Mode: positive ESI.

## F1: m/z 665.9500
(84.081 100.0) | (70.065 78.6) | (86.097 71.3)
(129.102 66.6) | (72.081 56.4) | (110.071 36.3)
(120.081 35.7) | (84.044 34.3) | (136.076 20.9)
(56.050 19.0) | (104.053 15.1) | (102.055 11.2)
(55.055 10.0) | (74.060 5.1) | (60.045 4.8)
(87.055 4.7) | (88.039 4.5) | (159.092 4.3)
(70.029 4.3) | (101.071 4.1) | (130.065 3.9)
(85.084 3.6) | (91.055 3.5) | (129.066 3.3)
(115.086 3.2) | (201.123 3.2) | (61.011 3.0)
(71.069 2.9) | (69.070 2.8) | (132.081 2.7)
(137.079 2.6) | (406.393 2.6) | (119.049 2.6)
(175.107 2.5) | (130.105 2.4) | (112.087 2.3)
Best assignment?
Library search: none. No confident formula. Low-mass fragments fit 136.076 C8H10NO+, 129.102 C6H13N2O+, 120.081 C8H10N+, 110.071 C5H8N3+, 102.055 C4H8NO2+, 86.097 C5H12N+, 84.081 C5H10N+, 84.044 C4H6NO+, 74.060 C3H8NO+, 72.081 C4H10N+, 70.065 C4H8N+, 56.050 C3H6N+, 55.055 C4H7+. RT 230 s.

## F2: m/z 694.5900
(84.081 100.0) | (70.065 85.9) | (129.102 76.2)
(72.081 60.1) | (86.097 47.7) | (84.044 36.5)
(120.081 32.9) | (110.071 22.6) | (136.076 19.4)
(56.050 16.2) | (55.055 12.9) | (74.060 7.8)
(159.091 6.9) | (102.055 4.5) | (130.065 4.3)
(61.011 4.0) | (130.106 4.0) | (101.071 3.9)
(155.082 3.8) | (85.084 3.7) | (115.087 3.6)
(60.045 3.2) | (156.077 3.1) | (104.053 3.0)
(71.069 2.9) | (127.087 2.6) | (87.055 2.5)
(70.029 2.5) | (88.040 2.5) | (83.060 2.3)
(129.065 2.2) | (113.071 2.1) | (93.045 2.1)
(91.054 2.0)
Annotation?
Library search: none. No confident formula. Low-mass fragments fit 159.091 C10H11N2+, 136.076 C8H10NO+, 129.102 C6H13N2O+, 120.081 C8H10N+, 110.071 C5H8N3+, 86.097 C5H12N+, 84.081 C5H10N+, 84.044 C4H6NO+, 74.060 C3H8NO+, 72.081 C4H10N+, 70.065 C4H8N+, 56.050 C3H6N+, 55.055 C4H7+. RT 232 s.

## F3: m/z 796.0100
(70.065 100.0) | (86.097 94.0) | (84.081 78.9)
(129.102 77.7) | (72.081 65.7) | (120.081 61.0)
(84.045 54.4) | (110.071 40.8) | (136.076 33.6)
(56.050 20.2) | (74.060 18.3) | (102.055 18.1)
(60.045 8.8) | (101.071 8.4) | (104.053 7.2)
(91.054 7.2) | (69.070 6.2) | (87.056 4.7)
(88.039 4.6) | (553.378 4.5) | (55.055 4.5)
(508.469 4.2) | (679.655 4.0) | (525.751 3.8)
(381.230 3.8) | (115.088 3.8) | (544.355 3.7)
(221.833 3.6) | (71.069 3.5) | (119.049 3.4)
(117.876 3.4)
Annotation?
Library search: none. No confident formula. Low-mass fragments fit 136.076 C8H10NO+, 129.102 C6H13N2O+, 120.081 C8H10N+, 110.071 C5H8N3+, 102.055 C4H8NO2+, 101.071 C4H9N2O+, 91.054 C7H7+, 86.097 C5H12N+, 84.081 C5H10N+, 84.045 C4H6NO+, 74.060 C3H8NO+, 72.081 C4H10N+, 70.065 C4H8N+, 69.070 C5H9+, 60.045 C2H6NO+, 56.050 C3H6N+. RT 241 s.

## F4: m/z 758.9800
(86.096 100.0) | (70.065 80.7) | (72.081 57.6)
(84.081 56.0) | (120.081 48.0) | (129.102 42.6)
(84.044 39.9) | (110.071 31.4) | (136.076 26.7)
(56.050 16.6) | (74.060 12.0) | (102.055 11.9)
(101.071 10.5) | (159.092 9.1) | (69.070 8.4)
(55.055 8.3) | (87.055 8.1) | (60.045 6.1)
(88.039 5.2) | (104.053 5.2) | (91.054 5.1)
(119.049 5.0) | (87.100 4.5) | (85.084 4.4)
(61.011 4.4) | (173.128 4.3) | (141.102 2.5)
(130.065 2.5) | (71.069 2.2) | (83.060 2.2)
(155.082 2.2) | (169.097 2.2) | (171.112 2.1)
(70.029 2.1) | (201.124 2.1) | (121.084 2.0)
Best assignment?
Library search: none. No confident formula. Low-mass fragments fit 159.092 C10H11N2+, 136.076 C8H10NO+, 129.102 C6H13N2O+, 120.081 C8H10N+, 110.071 C5H8N3+, 102.055 C4H8NO2+, 101.071 C4H9N2O+, 91.054 C7H7+, 88.039 C3H6NO2+, 87.055 C3H7N2O+, 86.096 C5H12N+, 84.081 C5H10N+, 84.044 C4H6NO+, 74.060 C3H8NO+, 72.081 C4H10N+, 70.065 C4H8N+, 69.070 C5H9+, 60.045 C2H6NO+, 56.050 C3H6N+, 55.055 C4H7+. RT 273 s.

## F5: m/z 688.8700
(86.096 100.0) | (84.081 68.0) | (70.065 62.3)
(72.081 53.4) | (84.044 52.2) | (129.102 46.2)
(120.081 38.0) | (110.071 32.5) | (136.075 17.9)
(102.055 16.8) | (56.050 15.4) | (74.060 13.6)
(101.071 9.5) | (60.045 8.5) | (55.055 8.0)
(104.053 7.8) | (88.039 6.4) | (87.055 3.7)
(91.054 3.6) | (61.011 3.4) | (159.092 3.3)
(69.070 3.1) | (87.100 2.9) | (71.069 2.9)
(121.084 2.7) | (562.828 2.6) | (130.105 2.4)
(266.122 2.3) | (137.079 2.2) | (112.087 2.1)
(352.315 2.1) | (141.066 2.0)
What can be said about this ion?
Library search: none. No confident formula. Low-mass fragments fit 136.075 C8H10NO+, 129.102 C6H13N2O+, 120.081 C8H10N+, 110.071 C5H8N3+, 102.055 C4H8NO2+, 101.071 C4H9N2O+, 88.039 C3H6NO2+, 86.096 C5H12N+, 84.081 C5H10N+, 84.044 C4H6NO+, 74.060 C3H8NO+, 72.081 C4H10N+, 70.065 C4H8N+, 60.045 C2H6NO+, 56.050 C3H6N+, 55.055 C4H7+. RT 276 s.

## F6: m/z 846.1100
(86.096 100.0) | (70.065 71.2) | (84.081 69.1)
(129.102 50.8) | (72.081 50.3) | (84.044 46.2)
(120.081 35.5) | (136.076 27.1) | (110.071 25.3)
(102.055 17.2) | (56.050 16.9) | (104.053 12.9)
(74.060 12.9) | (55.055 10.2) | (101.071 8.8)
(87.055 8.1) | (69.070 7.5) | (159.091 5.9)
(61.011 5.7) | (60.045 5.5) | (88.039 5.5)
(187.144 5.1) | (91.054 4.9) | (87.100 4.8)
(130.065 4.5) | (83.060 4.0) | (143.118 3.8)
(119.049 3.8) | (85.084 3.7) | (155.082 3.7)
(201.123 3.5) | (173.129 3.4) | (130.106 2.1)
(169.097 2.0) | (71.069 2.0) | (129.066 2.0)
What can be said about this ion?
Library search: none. No confident formula. Low-mass fragments fit 159.091 C10H11N2+, 136.076 C8H10NO+, 129.102 C6H13N2O+, 120.081 C8H10N+, 110.071 C5H8N3+, 102.055 C4H8NO2+, 101.071 C4H9N2O+, 88.039 C3H6NO2+, 87.055 C3H7N2O+, 86.096 C5H12N+, 84.081 C5H10N+, 84.044 C4H6NO+, 74.060 C3H8NO+, 72.081 C4H10N+, 70.065 C4H8N+, 69.070 C5H9+, 60.045 C2H6NO+, 56.050 C3H6N+, 55.055 C4H7+. RT 278 s.

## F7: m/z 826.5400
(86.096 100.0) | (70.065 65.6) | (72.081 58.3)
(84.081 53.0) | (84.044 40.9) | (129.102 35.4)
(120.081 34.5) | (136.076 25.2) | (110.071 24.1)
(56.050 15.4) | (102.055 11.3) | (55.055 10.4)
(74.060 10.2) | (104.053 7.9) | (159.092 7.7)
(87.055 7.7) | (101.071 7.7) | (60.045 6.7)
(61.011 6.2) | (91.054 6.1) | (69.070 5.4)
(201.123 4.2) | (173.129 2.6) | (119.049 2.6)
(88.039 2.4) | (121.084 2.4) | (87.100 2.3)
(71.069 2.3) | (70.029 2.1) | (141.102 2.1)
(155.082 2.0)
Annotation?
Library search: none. No confident formula. Low-mass fragments fit 159.092 C10H11N2+, 136.076 C8H10NO+, 129.102 C6H13N2O+, 120.081 C8H10N+, 110.071 C5H8N3+, 102.055 C4H8NO2+, 101.071 C4H9N2O+, 91.054 C7H7+, 87.055 C3H7N2O+, 86.096 C5H12N+, 84.081 C5H10N+, 84.044 C4H6NO+, 74.060 C3H8NO+, 72.081 C4H10N+, 70.065 C4H8N+, 69.070 C5H9+, 60.045 C2H6NO+, 56.050 C3H6N+, 55.055 C4H7+. RT 303 s.

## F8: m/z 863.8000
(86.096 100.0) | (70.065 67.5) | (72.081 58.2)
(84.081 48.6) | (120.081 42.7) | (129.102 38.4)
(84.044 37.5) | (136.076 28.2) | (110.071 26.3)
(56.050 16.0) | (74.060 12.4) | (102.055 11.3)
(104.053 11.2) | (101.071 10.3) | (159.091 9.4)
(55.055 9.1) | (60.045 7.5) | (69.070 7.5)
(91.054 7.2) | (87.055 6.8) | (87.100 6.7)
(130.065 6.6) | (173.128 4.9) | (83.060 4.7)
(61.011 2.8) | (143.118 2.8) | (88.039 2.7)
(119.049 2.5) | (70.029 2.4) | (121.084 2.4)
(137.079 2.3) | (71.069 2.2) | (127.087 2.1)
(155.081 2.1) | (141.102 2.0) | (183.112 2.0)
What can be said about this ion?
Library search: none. No confident formula. Low-mass fragments fit 159.091 C10H11N2+, 136.076 C8H10NO+, 130.065 C9H8N+, 129.102 C6H13N2O+, 120.081 C8H10N+, 110.071 C5H8N3+, 102.055 C4H8NO2+, 101.071 C4H9N2O+, 91.054 C7H7+, 87.055 C3H7N2O+, 86.096 C5H12N+, 84.081 C5H10N+, 84.044 C4H6NO+, 74.060 C3H8NO+, 72.081 C4H10N+, 70.065 C4H8N+, 69.070 C5H9+, 60.045 C2H6NO+, 56.050 C3H6N+, 55.055 C4H7+. RT 309 s.

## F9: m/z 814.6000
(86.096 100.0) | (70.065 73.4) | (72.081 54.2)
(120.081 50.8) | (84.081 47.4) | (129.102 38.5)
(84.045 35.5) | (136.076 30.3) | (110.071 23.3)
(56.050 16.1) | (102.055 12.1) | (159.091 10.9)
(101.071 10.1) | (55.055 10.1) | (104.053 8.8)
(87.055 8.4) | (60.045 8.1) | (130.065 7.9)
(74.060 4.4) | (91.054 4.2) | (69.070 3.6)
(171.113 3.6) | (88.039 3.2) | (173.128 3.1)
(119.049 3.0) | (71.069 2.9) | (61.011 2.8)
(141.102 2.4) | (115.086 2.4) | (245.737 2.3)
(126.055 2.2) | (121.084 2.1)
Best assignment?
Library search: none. No confident formula. Low-mass fragments fit 159.091 C10H11N2+, 136.076 C8H10NO+, 130.065 C9H8N+, 129.102 C6H13N2O+, 120.081 C8H10N+, 110.071 C5H8N3+, 102.055 C4H8NO2+, 101.071 C4H9N2O+, 87.055 C3H7N2O+, 86.096 C5H12N+, 84.081 C5H10N+, 84.045 C4H6NO+, 72.081 C4H10N+, 70.065 C4H8N+, 60.045 C2H6NO+, 56.050 C3H6N+, 55.055 C4H7+. RT 326 s.

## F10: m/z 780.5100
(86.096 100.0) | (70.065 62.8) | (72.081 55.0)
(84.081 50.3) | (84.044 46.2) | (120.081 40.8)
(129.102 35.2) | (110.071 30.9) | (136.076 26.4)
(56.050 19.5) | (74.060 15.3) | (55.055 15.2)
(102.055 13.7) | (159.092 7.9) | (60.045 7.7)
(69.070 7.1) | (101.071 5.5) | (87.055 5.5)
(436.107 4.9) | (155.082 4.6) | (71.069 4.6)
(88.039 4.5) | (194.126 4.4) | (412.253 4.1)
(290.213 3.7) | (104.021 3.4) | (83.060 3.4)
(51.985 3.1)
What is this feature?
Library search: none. No confident formula. Low-mass fragments fit 159.092 C10H11N2+, 136.076 C8H10NO+, 129.102 C6H13N2O+, 120.081 C8H10N+, 110.071 C5H8N3+, 102.055 C4H8NO2+, 101.071 C4H9N2O+, 87.055 C3H7N2O+, 86.096 C5H12N+, 84.081 C5H10N+, 84.044 C4H6NO+, 74.060 C3H8NO+, 72.081 C4H10N+, 70.065 C4H8N+, 69.070 C5H9+, 60.045 C2H6NO+, 56.050 C3H6N+, 55.055 C4H7+. RT 344 s.

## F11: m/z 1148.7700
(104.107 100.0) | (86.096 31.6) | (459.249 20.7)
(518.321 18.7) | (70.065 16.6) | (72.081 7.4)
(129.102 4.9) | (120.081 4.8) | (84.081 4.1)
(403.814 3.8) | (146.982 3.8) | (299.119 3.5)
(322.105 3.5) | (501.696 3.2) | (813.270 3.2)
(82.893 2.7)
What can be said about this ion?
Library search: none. No confident formula. Low-mass fragments fit 104.107 C5H14NO+, 86.096 C5H12N+, 72.081 C4H10N+, 70.065 C4H8N+. RT 368 s.

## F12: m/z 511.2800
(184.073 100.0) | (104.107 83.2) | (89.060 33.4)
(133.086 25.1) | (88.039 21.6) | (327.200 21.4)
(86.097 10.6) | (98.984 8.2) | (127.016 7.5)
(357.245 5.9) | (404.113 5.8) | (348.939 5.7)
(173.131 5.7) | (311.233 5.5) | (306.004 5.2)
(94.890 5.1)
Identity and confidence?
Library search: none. No confident formula. Low-mass fragments fit 133.086 C6H13O3+, 104.107 C5H14NO+, 89.060 C4H9O2+, 88.039 C3H6NO2+, 86.097 C5H12N+. RT 408 s.

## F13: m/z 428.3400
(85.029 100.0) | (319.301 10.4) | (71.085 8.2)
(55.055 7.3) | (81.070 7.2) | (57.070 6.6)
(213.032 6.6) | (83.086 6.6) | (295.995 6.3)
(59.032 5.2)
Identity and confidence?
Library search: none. No confident formula. Low-mass fragments fit 85.029 C4H5O2+, 83.086 C6H11+, 81.070 C6H9+, 71.085 C5H11+, 57.070 C4H9+, 55.055 C4H7+. RT 440 s.

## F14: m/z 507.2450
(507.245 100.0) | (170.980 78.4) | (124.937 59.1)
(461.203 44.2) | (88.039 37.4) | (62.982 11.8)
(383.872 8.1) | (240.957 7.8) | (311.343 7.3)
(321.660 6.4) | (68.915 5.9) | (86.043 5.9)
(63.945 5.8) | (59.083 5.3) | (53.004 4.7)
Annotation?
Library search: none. No confident formula. Neutral losses: C2H6O to 461.203. Low-mass fragments fit 88.039 C3H6NO2+. RT 492 s.

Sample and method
Organism or sample type: Mus musculus
Acquired on: Q Exactive
Study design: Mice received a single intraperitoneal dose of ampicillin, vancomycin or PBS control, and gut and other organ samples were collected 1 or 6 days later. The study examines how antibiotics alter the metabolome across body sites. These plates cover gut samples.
Material: jejunum
Extract: methanol-water (1:1)
Method: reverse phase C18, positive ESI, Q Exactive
Study: ABX 3D Mouse Plates 1-16
